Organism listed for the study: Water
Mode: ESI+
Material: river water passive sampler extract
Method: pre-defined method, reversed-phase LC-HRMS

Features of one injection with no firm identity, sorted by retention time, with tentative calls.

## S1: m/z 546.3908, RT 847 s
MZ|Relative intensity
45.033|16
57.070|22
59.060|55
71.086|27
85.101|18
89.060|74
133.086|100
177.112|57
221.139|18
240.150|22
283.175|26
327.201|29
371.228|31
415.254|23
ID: Fragments with one fitting formula: 89.060 C4H9O2+, 85.101 C6H13+, 71.086 C5H11+, 59.060 C2H7N2+, 57.070 C4H9+, 45.033 C2H5O+. Often a marker: 89.060 (polyethylene glycol unit); isomers are possible. Formula: undetermined. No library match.

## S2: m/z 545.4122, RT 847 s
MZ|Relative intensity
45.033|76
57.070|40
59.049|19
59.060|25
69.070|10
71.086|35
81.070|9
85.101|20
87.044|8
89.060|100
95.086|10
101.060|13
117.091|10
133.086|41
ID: Fragments with one fitting formula: 117.091 C6H13O2+, 101.060 C5H9O2+, 95.086 C7H11+, 89.060 C4H9O2+, 87.044 C4H7O2+, 85.101 C6H13+, 81.070 C6H9+, 71.086 C5H11+, 69.070 C5H9+, 59.060 C2H7N2+, 59.049 C3H7O+, 57.070 C4H9+, 45.033 C2H5O+. Often a marker: 89.060 (polyethylene glycol unit); isomers are possible. Formula: undetermined. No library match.

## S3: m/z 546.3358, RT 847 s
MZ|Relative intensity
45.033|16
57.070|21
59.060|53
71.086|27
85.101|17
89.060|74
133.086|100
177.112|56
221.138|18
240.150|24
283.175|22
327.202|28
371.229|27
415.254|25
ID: Fragments with one fitting formula: 89.060 C4H9O2+, 85.101 C6H13+, 71.086 C5H11+, 59.060 C2H7N2+, 57.070 C4H9+, 45.033 C2H5O+. Often a marker: 89.060 (polyethylene glycol unit); isomers are possible. Formula: undetermined. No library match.

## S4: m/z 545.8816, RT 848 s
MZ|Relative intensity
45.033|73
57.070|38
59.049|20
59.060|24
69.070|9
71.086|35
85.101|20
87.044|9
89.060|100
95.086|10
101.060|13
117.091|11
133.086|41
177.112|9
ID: Fragments with one fitting formula: 117.091 C6H13O2+, 101.060 C5H9O2+, 95.086 C7H11+, 89.060 C4H9O2+, 87.044 C4H7O2+, 85.101 C6H13+, 71.086 C5H11+, 69.070 C5H9+, 59.060 C2H7N2+, 59.049 C3H7O+, 57.070 C4H9+, 45.033 C2H5O+. Often a marker: 89.060 (polyethylene glycol unit); isomers are possible. Formula: undetermined. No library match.

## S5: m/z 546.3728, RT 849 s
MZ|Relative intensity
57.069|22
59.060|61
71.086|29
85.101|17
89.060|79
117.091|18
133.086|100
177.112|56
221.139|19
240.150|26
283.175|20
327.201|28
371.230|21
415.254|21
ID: Fragments with one fitting formula: 117.091 C6H13O2+, 89.060 C4H9O2+, 85.101 C6H13+, 71.086 C5H11+, 59.060 C2H7N2+. Often a marker: 89.060 (polyethylene glycol unit); isomers are possible. Formula: undetermined. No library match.

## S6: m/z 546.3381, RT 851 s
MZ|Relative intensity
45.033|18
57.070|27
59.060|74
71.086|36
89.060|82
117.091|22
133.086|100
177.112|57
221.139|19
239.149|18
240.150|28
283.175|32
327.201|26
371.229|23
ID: Fragments with one fitting formula: 117.091 C6H13O2+, 89.060 C4H9O2+, 71.086 C5H11+, 59.060 C2H7N2+, 57.070 C4H9+. Often a marker: 89.060 (polyethylene glycol unit); isomers are possible. Candidate ion formulas, none certain: C26H48N3O9+, score 0.15. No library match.

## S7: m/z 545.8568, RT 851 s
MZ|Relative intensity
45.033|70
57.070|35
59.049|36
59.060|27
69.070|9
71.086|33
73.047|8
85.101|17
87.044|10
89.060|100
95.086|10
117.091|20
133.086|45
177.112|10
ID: Fragments with one fitting formula: 117.091 C6H13O2+, 95.086 C7H11+, 89.060 C4H9O2+, 87.044 C4H7O2+, 85.101 C6H13+, 71.086 C5H11+, 69.070 C5H9+, 59.049 C3H7O+, 57.070 C4H9+, 45.033 C2H5O+. Often a marker: 89.060 (polyethylene glycol unit); isomers are possible. Formula: undetermined. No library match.

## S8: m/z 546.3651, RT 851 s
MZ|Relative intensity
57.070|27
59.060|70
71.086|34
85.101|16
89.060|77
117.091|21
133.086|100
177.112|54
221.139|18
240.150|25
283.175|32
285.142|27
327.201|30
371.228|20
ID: Fragments with one fitting formula: 117.091 C6H13O2+, 89.060 C4H9O2+, 85.101 C6H13+, 71.086 C5H11+, 59.060 C2H7N2+, 57.070 C4H9+. Often a marker: 89.060 (polyethylene glycol unit); isomers are possible. Formula: undetermined. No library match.

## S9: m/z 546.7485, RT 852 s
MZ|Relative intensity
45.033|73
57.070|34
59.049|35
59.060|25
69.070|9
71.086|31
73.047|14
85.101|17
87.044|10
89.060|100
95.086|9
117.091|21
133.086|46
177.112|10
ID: Fragments with one fitting formula: 117.091 C6H13O2+, 95.086 C7H11+, 89.060 C4H9O2+, 87.044 C4H7O2+, 85.101 C6H13+, 71.086 C5H11+, 69.070 C5H9+, 59.049 C3H7O+, 57.070 C4H9+, 45.033 C2H5O+. Often a marker: 89.060 (polyethylene glycol unit); isomers are possible. Formula: undetermined. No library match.

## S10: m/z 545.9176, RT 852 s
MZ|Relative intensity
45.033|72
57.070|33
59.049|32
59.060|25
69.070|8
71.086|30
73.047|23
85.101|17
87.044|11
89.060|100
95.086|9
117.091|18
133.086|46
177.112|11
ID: Fragments with one fitting formula: 117.091 C6H13O2+, 95.086 C7H11+, 89.060 C4H9O2+, 87.044 C4H7O2+, 85.101 C6H13+, 71.086 C5H11+, 69.070 C5H9+, 59.049 C3H7O+, 57.070 C4H9+, 45.033 C2H5O+. Often a marker: 89.060 (polyethylene glycol unit); isomers are possible. Formula: undetermined. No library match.

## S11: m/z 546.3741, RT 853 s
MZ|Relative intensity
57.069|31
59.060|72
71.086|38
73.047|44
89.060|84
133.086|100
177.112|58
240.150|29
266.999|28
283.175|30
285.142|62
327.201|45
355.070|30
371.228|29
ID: Fragments with one fitting formula: 89.060 C4H9O2+, 71.086 C5H11+, 59.060 C2H7N2+, 57.069 C4H9+. Often a marker: 89.060 (polyethylene glycol unit); isomers are possible. Formula: undetermined. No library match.

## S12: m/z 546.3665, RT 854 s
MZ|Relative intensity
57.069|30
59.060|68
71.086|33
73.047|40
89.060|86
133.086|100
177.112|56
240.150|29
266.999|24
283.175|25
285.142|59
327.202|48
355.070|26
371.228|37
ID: Fragments with one fitting formula: 89.060 C4H9O2+, 71.086 C5H11+, 59.060 C2H7N2+, 57.069 C4H9+. Often a marker: 89.060 (polyethylene glycol unit); isomers are possible. Formula: undetermined. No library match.

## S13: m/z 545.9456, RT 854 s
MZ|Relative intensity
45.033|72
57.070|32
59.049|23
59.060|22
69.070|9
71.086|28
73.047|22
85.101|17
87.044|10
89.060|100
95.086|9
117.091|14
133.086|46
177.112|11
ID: Fragments with one fitting formula: 117.091 C6H13O2+, 95.086 C7H11+, 89.060 C4H9O2+, 87.044 C4H7O2+, 85.101 C6H13+, 71.086 C5H11+, 69.070 C5H9+, 59.060 C2H7N2+, 59.049 C3H7O+, 57.070 C4H9+, 45.033 C2H5O+. Often a marker: 89.060 (polyethylene glycol unit); isomers are possible. Formula: undetermined. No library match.

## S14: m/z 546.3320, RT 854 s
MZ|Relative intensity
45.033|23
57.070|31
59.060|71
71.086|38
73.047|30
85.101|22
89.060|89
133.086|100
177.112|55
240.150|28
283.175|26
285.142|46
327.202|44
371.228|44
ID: Fragments with one fitting formula: 89.060 C4H9O2+, 85.101 C6H13+, 71.086 C5H11+, 59.060 C2H7N2+, 57.070 C4H9+, 45.033 C2H5O+. Often a marker: 89.060 (polyethylene glycol unit); isomers are possible. Formula: undetermined. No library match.

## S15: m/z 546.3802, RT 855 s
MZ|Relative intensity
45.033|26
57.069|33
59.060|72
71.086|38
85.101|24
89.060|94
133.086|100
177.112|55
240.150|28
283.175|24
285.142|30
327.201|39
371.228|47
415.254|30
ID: Fragments with one fitting formula: 89.060 C4H9O2+, 85.101 C6H13+, 71.086 C5H11+, 59.060 C2H7N2+, 57.069 C4H9+, 45.033 C2H5O+. Often a marker: 89.060 (polyethylene glycol unit); isomers are possible. Formula: undetermined. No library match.

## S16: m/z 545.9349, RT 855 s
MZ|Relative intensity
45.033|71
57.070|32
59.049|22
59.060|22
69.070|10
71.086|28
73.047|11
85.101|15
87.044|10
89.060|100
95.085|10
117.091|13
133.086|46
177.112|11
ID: Fragments with one fitting formula: 117.091 C6H13O2+, 95.085 C7H11+, 89.060 C4H9O2+, 87.044 C4H7O2+, 85.101 C6H13+, 71.086 C5H11+, 69.070 C5H9+, 59.060 C2H7N2+, 59.049 C3H7O+, 57.070 C4H9+, 45.033 C2H5O+. Often a marker: 89.060 (polyethylene glycol unit); isomers are possible. Formula: undetermined. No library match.

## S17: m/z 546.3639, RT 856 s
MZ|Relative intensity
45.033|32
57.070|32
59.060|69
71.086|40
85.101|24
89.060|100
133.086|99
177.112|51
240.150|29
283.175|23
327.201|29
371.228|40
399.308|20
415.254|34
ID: Fragments with one fitting formula: 89.060 C4H9O2+, 85.101 C6H13+, 71.086 C5H11+, 59.060 C2H7N2+, 57.070 C4H9+, 45.033 C2H5O+. Often a marker: 89.060 (polyethylene glycol unit); isomers are possible. Formula: undetermined. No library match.

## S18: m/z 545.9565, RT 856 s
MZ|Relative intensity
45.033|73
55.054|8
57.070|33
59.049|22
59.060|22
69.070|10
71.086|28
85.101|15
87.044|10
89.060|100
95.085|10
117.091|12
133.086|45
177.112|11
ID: Fragments with one fitting formula: 117.091 C6H13O2+, 95.085 C7H11+, 89.060 C4H9O2+, 87.044 C4H7O2+, 85.101 C6H13+, 71.086 C5H11+, 69.070 C5H9+, 59.060 C2H7N2+, 59.049 C3H7O+, 57.070 C4H9+, 55.054 C4H7+, 45.033 C2H5O+. Often a marker: 89.060 (polyethylene glycol unit); isomers are possible. Formula: undetermined. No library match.

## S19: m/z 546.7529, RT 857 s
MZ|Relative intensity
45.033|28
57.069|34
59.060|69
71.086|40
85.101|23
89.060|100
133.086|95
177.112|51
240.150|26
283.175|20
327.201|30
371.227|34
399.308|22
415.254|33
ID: Fragments with one fitting formula: 89.060 C4H9O2+, 85.101 C6H13+, 71.086 C5H11+, 59.060 C2H7N2+, 57.069 C4H9+, 45.033 C2H5O+. Often a marker: 89.060 (polyethylene glycol unit); isomers are possible. Formula: undetermined. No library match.

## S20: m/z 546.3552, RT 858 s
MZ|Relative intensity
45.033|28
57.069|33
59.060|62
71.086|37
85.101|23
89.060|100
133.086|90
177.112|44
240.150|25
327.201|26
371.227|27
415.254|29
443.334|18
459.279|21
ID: Fragments with one fitting formula: 89.060 C4H9O2+, 85.101 C6H13+, 71.086 C5H11+, 59.060 C2H7N2+, 57.069 C4H9+. Often a marker: 89.060 (polyethylene glycol unit); isomers are possible. Formula: undetermined. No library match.

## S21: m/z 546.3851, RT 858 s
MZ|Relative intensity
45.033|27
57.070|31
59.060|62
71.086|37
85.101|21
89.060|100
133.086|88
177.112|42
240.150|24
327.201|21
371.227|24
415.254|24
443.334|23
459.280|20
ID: Ion C25H56NO11+, likely [M+NH4]+ of C25H52O11; structure open. Confidence 0.73.
Chance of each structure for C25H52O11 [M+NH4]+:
  CCCCCOCCOCCOCCOCCOCCOCCOCCOCCOCCOCCO 0.08
  CCC(C)COCCOCCOCCOCCOCCOCCOCCOCCOCCOCCO 0.06
  something else 0.86
Peaks:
  45.033 C2H5O+
  57.070 C4H9+
  71.086 C5H11+
  85.101 C6H13+
  89.060 C4H9O2+
  177.112 C8H17O4+
  327.201 C14H31O8+
  371.227 C16H35O9+
  415.254 C18H39O10+
  459.280 C20H43O11+ (loss of C5H13N)

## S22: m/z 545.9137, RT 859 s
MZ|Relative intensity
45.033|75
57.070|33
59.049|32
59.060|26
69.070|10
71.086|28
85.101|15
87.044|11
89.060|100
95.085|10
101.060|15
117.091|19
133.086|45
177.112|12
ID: Fragments with one fitting formula: 117.091 C6H13O2+, 101.060 C5H9O2+, 95.085 C7H11+, 89.060 C4H9O2+, 87.044 C4H7O2+, 85.101 C6H13+, 71.086 C5H11+, 69.070 C5H9+, 59.049 C3H7O+, 57.070 C4H9+, 45.033 C2H5O+. Often a marker: 89.060 (polyethylene glycol unit); isomers are possible. Formula: undetermined. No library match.

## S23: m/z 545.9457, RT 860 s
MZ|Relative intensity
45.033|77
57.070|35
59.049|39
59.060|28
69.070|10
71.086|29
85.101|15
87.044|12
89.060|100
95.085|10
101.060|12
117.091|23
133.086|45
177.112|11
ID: Fragments with one fitting formula: 117.091 C6H13O2+, 101.060 C5H9O2+, 95.085 C7H11+, 89.060 C4H9O2+, 87.044 C4H7O2+, 85.101 C6H13+, 71.086 C5H11+, 69.070 C5H9+, 59.049 C3H7O+, 57.070 C4H9+, 45.033 C2H5O+. Often a marker: 89.060 (polyethylene glycol unit); isomers are possible. Formula: undetermined. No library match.

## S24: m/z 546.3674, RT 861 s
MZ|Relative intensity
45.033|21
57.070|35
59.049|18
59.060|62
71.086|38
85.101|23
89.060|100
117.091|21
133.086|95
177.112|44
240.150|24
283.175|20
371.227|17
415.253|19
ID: Fragments with one fitting formula: 117.091 C6H13O2+, 89.060 C4H9O2+, 85.101 C6H13+, 71.086 C5H11+, 59.060 C2H7N2+, 59.049 C3H7O+, 57.070 C4H9+. Often a marker: 89.060 (polyethylene glycol unit); isomers are possible. Formula: undetermined. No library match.

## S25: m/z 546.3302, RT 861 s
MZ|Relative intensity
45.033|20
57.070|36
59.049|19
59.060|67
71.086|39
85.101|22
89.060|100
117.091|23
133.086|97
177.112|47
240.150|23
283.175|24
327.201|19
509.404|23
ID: Fragments with one fitting formula: 117.091 C6H13O2+, 89.060 C4H9O2+, 85.101 C6H13+, 71.086 C5H11+, 59.060 C2H7N2+, 59.049 C3H7O+, 57.070 C4H9+. Often a marker: 89.060 (polyethylene glycol unit); isomers are possible. Formula: undetermined. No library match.

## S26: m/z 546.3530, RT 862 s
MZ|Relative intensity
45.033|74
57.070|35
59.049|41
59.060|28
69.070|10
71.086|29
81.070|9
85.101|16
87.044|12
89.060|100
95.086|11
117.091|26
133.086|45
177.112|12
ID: Best ion formula, uncertain: C30H48N3O6+. The call may need more than this one scan. Confidence 0.61.
Peaks:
  45.033 C2H5O+
  57.070 C4H9+
  59.049 C3H7O+
  59.060 C2H7N2+
  69.070 C5H9+
  71.086 C5H11+
  81.070 C6H9+
  85.101 C6H13+
  87.044 C4H7O2+
  95.086 C7H11+
  117.091 C6H13O2+

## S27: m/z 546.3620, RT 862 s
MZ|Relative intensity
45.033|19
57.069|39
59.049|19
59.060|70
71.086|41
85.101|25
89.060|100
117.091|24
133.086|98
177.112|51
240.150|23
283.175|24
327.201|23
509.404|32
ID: Fragments with one fitting formula: 117.091 C6H13O2+, 89.060 C4H9O2+, 85.101 C6H13+, 71.086 C5H11+, 59.060 C2H7N2+, 59.049 C3H7O+, 57.069 C4H9+, 45.033 C2H5O+. Often a marker: 89.060 (polyethylene glycol unit); isomers are possible. Formula: undetermined. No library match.

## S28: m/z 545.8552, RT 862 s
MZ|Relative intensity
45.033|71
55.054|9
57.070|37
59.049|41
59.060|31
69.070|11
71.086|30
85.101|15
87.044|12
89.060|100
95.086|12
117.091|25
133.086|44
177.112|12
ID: Fragments with one fitting formula: 117.091 C6H13O2+, 95.086 C7H11+, 89.060 C4H9O2+, 87.044 C4H7O2+, 85.101 C6H13+, 71.086 C5H11+, 69.070 C5H9+, 59.049 C3H7O+, 57.070 C4H9+, 55.054 C4H7+, 45.033 C2H5O+. Often a marker: 89.060 (polyethylene glycol unit); isomers are possible. Formula: undetermined. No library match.

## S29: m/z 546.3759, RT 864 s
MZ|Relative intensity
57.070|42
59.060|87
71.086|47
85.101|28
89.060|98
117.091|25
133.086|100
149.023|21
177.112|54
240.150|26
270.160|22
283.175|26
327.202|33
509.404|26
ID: Fragments with one fitting formula: 117.091 C6H13O2+, 89.060 C4H9O2+, 85.101 C6H13+, 71.086 C5H11+, 59.060 C2H7N2+, 57.070 C4H9+. Often a marker: 89.060 (polyethylene glycol unit); isomers are possible. Formula: undetermined. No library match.
